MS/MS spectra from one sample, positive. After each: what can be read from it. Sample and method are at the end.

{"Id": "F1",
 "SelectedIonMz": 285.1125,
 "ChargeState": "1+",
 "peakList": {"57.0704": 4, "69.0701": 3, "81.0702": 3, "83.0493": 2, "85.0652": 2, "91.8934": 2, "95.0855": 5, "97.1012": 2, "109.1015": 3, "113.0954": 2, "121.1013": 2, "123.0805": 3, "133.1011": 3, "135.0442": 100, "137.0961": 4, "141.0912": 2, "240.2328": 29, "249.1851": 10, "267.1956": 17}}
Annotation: C17H17O4+; most likely C17H16O4 as [M+H]+. No structure assigned. It comes off at 271 s.
Peak formulas, by exact mass: m/z 137.0961 C9H13O+ loss of C8H4O3; m/z 135.0442 C8H7O2+ loss of C9H10O2; m/z 95.0855 C7H11+ loss of C10H6O4

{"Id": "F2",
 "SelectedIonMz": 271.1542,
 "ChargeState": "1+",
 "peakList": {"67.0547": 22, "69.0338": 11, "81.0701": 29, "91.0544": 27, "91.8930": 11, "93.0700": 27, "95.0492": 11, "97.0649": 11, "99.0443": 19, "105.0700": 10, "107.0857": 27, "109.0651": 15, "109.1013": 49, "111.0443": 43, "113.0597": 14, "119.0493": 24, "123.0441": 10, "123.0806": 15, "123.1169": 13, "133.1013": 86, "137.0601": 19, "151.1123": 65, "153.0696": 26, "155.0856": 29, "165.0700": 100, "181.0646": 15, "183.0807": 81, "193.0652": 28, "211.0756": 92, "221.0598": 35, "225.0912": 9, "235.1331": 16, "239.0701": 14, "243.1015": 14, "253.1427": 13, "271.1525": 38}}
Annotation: Ion formula C14H23O5+; adduct and structure open. It comes off at 204 s.
Peak formulas, by exact mass: m/z 271.1525 precursor; m/z 235.1331 C14H19O3+ loss of 2 H2O; m/z 183.0807 C13H11O+ loss of CH12O4; m/z 155.0856 C12H11+ loss of C2H12O5; m/z 153.0696 C12H9+ loss of C2H14O5; m/z 151.1123 C10H15O+ loss of C4H8O4; m/z 137.0601 C8H9O2+ loss of C6H14O3; m/z 133.1013 C10H13+ loss of C4H10O5; m/z 123.1169 C9H15+ loss of C5H8O5; m/z 123.0806 C8H11O+ loss of C6H12O4; m/z 123.0441 C7H7O2+ loss of C7H16O3; m/z 119.0493 C8H7O+ loss of C6H16O4; m/z 113.0597 C6H9O2+ loss of C8H14O3; m/z 111.0443 C6H7O2+ loss of C8H16O3; m/z 109.1013 C8H13+ loss of C6H10O5; m/z 109.0651 C7H9O+ loss of C7H14O4; m/z 107.0857 C8H11+ loss of C6H12O5; m/z 105.0700 C8H9+ loss of C6H14O5; m/z 99.0443 C5H7O2+ loss of C9H16O3; m/z 97.0649 C6H9O+ loss of C8H14O4; m/z 95.0492 C6H7O+ loss of C8H16O4; m/z 93.0700 C7H9+ loss of C7H14O5; m/z 91.0544 C7H7+ loss of C7H16O5; m/z 81.0701 C6H9+ loss of C8H14O5; m/z 69.0338 C4H5O+; m/z 67.0547 C5H7+

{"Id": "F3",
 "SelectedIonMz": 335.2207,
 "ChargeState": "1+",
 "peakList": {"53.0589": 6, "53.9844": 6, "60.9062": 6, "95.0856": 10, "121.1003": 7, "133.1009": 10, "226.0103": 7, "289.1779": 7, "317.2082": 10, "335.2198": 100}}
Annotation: Best ion formula, uncertain: C18H32NaO4+. Another ion of the same compound would help confirm this. It comes off at 287 s.
Peak formulas, by exact mass: m/z 335.2198 precursor; m/z 317.2082 C18H30NaO3+ loss of H2O; m/z 289.1779 C16H26NaO3+ loss of C2H6O; m/z 133.1009 C10H13+; m/z 95.0856 C7H11+

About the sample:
Organism or sample type: Homo sapiens
MS platform: Q Exactive
Sample metadata: material: skin swab
Project: Pharm vs Control Skin study
